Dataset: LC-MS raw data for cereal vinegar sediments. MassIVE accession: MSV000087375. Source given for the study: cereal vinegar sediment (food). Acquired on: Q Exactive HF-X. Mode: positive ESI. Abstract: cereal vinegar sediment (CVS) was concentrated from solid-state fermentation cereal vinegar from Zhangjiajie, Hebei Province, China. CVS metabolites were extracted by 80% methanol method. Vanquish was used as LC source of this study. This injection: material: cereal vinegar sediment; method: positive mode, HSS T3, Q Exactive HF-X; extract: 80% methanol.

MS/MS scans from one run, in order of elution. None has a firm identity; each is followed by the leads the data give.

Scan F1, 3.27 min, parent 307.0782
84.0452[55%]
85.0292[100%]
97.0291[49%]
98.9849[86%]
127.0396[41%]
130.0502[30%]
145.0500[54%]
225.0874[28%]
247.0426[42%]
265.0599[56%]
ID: By mass alone: 130.0502 C5H8NO3+, 127.0396 C6H7O3+, 97.0291 C5H5O2+, 85.0292 C4H5O2+, 84.0452 C4H6NO+. Often a marker: 84.0452 (glutamate or glutamine fragment); isomers are possible.

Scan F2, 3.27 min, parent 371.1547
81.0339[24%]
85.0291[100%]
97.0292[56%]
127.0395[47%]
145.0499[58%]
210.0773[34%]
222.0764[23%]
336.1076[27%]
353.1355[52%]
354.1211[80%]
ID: By mass alone: 127.0395 C6H7O3+, 97.0292 C5H5O2+, 85.0291 C4H5O2+, 81.0339 C5H5O+.

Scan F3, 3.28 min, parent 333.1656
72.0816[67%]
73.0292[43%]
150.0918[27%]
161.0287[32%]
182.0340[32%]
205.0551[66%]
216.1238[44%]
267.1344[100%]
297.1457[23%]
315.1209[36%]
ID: Ion formula probably C14H25N2O7+. (p = 0.83).
Peaks: 297.1457 = C14H21N2O5+ (2 H2O lost); 267.1344 = C13H19N2O4+ (CH6O3 lost); 216.1238 = C10H18NO4+; 182.0340 = C7H6N2O4+•; 150.0918 = C9H12NO+; 73.0292 = C3H5O2+; 72.0816 = C4H10N+

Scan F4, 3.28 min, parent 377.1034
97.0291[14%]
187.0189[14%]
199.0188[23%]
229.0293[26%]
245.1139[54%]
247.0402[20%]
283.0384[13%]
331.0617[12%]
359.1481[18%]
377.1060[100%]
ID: By mass alone: 97.0291 C5H5O2+.

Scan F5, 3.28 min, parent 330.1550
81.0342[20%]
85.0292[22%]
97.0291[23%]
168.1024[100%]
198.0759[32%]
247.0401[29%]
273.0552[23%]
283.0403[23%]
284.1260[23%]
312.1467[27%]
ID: Ion formula probably C15H24NO7+. (p = 0.56).
Peaks: 312.1467 = C15H22NO6+ (H2O lost); 284.1260 = C14H20O6+•; 168.1024 = C9H14NO2+; 97.0291 = C5H5O2+; 85.0292 = C4H5O2+; 81.0342 = C5H5O+

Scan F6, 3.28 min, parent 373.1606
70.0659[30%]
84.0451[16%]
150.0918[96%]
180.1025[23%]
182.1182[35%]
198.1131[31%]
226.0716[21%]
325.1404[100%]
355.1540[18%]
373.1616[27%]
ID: Ion formula probably C16H25N2O8+. (p = 0.84).
Peaks: 373.1616 = C16H25N2O8+ (precursor); 325.1404 = C15H21N2O6+ (CH4O2 lost); 226.0716 = C10H12NO5+; 198.1131 = C10H16NO3+; 182.1182 = C10H16NO2+; 180.1025 = C10H14NO2+; 150.0918 = C9H12NO+; 84.0451 = C4H6NO+; 70.0659 = C4H8N+

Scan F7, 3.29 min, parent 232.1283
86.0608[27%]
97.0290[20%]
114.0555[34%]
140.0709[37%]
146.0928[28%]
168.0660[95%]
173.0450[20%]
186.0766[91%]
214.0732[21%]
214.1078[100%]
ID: By mass alone: 146.0928 C5H12N3O2+, 140.0709 C7H10NO2+, 114.0555 C5H8NO2+, 97.0290 C5H5O2+, 86.0608 C4H8NO+.

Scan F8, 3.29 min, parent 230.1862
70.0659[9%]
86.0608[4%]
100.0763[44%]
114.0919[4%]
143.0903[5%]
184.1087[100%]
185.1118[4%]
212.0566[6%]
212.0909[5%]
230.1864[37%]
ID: Ion formula probably C11H24N3O2+.

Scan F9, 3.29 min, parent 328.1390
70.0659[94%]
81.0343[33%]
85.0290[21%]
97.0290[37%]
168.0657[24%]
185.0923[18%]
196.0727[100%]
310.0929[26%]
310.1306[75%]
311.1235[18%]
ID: Precursor loses H2O to 310.1306. By mass alone: 97.0290 C5H5O2+, 85.0290 C4H5O2+, 81.0343 C5H5O+, 70.0659 C4H8N+. Often a marker: 70.0659 (proline immonium); isomers are possible.

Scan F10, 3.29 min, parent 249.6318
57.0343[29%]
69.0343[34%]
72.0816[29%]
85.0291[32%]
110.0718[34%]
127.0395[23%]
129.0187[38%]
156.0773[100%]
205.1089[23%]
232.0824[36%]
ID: Not annotated.

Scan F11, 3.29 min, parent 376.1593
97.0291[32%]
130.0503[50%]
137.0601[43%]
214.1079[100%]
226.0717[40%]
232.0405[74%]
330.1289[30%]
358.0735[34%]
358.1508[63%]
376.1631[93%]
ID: Ion C16H26NO9+, likely [M+H]+ of C16H25NO9; structure open. (p = 0.72).
Peaks: 376.1631 = C16H26NO9+ (precursor); 358.1508 = C16H24NO8+ (H2O lost); 226.0717 = C10H12NO5+; 214.1079 = C10H16NO4+; 137.0601 = C8H9O2+; 130.0503 = C5H8NO3+; 97.0291 = C5H5O2+

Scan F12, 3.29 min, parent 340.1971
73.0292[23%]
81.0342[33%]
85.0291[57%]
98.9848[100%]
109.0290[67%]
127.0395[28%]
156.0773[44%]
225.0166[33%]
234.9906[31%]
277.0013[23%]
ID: By mass alone: 156.0773 C6H10N3O2+, 127.0395 C6H7O3+, 109.0290 C6H5O2+, 85.0291 C4H5O2+, 81.0342 C5H5O+, 73.0292 C3H5O2+.

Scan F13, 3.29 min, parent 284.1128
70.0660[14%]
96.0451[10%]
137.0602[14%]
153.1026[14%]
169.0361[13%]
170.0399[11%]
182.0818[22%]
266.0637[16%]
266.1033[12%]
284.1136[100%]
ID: Ion formula probably C13H18NO6+. This scan alone may not settle the call. (p = 0.68).
Peaks: 284.1136 = C13H18NO6+ (precursor); 266.1033 = C13H16NO5+ (H2O lost); 182.0818 = C9H12NO3+; 137.0602 = C8H9O2+; 96.0451 = C5H6NO+; 70.0660 = C4H8N+

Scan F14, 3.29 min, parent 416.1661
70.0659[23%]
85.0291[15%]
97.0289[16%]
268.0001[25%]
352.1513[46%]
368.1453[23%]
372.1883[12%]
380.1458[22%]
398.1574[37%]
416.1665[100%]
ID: Precursor loses H2O to 398.1574, CH2O2 + H2O to 352.1513. By mass alone: 97.0289 C5H5O2+, 85.0291 C4H5O2+, 70.0659 C4H8N+. Often a marker: 70.0659 (proline immonium); isomers are possible.

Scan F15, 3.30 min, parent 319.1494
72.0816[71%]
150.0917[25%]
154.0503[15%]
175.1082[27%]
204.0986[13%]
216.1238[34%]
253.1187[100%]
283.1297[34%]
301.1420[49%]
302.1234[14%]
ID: Precursor loses NH3 to 302.1234, 2 H2O to 283.1297. By mass alone: 154.0503 C7H8NO3+, 150.0917 C9H12NO+, 72.0816 C4H10N+.

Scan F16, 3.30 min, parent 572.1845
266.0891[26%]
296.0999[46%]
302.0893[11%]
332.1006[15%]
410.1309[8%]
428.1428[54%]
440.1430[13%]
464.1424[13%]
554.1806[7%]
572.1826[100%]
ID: Candidate ion formulas, none certain: C31H30N3O6S+ (score 0.13, explains 85%).

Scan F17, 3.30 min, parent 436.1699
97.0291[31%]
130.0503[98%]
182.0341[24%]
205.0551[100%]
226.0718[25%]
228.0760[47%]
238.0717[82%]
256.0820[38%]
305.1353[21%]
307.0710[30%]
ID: By mass alone: 130.0503 C5H8NO3+, 97.0291 C5H5O2+.

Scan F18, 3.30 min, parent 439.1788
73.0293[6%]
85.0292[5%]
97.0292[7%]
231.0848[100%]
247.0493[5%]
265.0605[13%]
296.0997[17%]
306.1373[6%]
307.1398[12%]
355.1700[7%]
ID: By mass alone: 97.0292 C5H5O2+, 85.0292 C4H5O2+, 73.0293 C3H5O2+.

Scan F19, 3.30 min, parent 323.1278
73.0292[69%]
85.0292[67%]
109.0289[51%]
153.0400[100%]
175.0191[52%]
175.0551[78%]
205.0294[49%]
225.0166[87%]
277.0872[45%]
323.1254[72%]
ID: Precursor loses C2H6O to 277.0872. By mass alone: 109.0289 C6H5O2+, 85.0292 C4H5O2+, 73.0292 C3H5O2+.

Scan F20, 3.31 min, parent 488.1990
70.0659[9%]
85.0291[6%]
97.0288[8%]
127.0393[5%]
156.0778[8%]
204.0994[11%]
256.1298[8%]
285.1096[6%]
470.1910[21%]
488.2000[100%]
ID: Precursor loses H2O to 470.1910. By mass alone: 156.0778 C6H10N3O2+, 127.0393 C6H7O3+, 97.0288 C5H5O2+, 85.0291 C4H5O2+, 70.0659 C4H8N+. Often a marker: 70.0659 (proline immonium); isomers are possible.

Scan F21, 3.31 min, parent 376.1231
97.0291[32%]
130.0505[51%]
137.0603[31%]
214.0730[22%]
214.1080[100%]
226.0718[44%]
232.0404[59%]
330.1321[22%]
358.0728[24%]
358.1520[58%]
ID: By mass alone: 130.0505 C5H8NO3+, 97.0291 C5H5O2+.

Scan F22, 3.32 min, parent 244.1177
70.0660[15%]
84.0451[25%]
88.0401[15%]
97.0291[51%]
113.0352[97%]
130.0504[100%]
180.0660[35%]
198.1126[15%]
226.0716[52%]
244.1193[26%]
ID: Ion formula probably C11H18NO5+. This scan alone may not settle the call. (p = 0.82).
Peaks: 244.1193 = C11H18NO5+ (precursor); 198.1126 = C10H16NO3+ (CH2O2 lost); 180.0660 = C9H10NO3+ (C2H8O2 lost); 130.0504 = C5H8NO3+; 97.0291 = C5H5O2+; 88.0401 = C3H6NO2+; 84.0451 = C4H6NO+; 70.0660 = C4H8N+

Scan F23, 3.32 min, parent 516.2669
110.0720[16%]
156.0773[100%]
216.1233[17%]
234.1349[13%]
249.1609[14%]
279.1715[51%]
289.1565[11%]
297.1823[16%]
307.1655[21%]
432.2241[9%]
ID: By mass alone: 156.0773 C6H10N3O2+, 110.0720 C5H8N3+. Often a marker: 110.0720 (histidine immonium); isomers are possible.

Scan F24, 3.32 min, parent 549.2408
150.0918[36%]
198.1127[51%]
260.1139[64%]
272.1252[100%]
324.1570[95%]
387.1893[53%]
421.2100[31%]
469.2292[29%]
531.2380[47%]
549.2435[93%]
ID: Precursor loses C6H10O5 to 387.1893. By mass alone: 150.0918 C9H12NO+.

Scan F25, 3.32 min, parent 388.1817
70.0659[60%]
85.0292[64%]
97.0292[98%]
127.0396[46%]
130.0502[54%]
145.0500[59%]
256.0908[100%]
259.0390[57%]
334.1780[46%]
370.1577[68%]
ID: By mass alone: 130.0502 C5H8NO3+, 127.0396 C6H7O3+, 97.0292 C5H5O2+, 85.0292 C4H5O2+, 70.0659 C4H8N+. Often a marker: 70.0659 (proline immonium); isomers are possible.

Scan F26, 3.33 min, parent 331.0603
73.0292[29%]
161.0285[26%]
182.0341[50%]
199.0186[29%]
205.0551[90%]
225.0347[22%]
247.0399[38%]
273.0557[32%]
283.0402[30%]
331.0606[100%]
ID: Likely calcium adduct ion: CaC14H15N2O5+. (p = 0.56)

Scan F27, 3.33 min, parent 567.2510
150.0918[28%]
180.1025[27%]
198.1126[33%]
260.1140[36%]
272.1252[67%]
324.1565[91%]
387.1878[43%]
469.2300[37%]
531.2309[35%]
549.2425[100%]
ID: Precursor loses H2O to 549.2425. By mass alone: 150.0918 C9H12NO+.

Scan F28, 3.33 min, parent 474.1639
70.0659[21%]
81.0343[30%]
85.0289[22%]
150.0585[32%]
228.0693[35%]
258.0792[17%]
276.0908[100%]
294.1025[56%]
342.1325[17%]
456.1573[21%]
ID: Ion C17H32NO12S+, likely [M+H]+ of C17H31NO12S; structure open. (p = 0.87).
Peaks: 342.1325 = C16H22O8+•; 294.1025 = C11H20NO6S+; 276.0908 = C11H18NO5S+; 228.0693 = C10H14NO3S+; 150.0585 = C5H12NO2S+; 85.0289 = C4H5O2+; 81.0343 = C5H5O+; 70.0659 = C4H8N+

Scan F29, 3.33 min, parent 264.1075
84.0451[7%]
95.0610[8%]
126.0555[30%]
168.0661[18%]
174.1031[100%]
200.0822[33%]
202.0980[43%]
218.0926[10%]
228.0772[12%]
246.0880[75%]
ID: Ion formula probably C10H18NO7+. This scan alone may not settle the call. Some main peaks are unassigned, so the spectrum may be mixed.

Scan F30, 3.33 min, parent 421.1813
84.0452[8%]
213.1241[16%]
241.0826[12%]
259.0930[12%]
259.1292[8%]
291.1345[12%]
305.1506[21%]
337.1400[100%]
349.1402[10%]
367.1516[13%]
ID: Ion C17H29N2O10+, likely [M+H]+ of C17H28N2O10; structure open. (p = 0.85).
Peaks: 367.1516 = C17H23N2O7+ (3 H2O lost); 349.1402 = C17H21N2O6+ (H8O4 lost); 337.1400 = C16H21N2O6+ (CH8O4 lost); 305.1506 = C16H21N2O4+; 291.1345 = C15H19N2O4+; 259.1292 = C11H19N2O5+; 259.0930 = C10H15N2O6+; 241.0826 = C10H13N2O5+; 213.1241 = C10H17N2O3+; 84.0452 = C4H6NO+

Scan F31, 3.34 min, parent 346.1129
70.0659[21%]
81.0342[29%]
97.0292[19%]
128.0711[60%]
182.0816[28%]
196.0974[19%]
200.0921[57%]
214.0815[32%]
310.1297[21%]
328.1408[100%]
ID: By mass alone: 128.0711 C6H10NO2+, 97.0292 C5H5O2+, 81.0342 C5H5O+, 70.0659 C4H8N+. Often a marker: 70.0659 (proline immonium); isomers are possible.

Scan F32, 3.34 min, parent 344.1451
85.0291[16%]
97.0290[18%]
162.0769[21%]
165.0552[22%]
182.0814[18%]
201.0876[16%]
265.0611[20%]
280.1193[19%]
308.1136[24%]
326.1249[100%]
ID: By mass alone: 162.0769 C6H12NO4+, 97.0290 C5H5O2+, 85.0291 C4H5O2+.

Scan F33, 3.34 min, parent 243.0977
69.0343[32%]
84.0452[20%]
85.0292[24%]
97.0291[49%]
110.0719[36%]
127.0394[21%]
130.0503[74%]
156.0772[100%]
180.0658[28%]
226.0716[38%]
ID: Ion C10H15N2O5+, likely [M+H]+ of C10H14N2O5; structure open. (p = 0.82).
Peaks: 226.0716 = C10H12NO5+ (NH3 lost); 180.0658 = C9H10NO3+ (CH5NO2 lost); 130.0503 = C5H8NO3+; 127.0394 = C6H7O3+; 97.0291 = C5H5O2+; 85.0292 = C4H5O2+; 84.0452 = C4H6NO+; 69.0343 = C4H5O+

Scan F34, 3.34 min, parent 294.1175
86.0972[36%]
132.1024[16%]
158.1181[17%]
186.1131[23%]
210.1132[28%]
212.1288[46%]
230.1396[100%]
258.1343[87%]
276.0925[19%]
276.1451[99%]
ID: Ion formula probably C11H20NO8+.
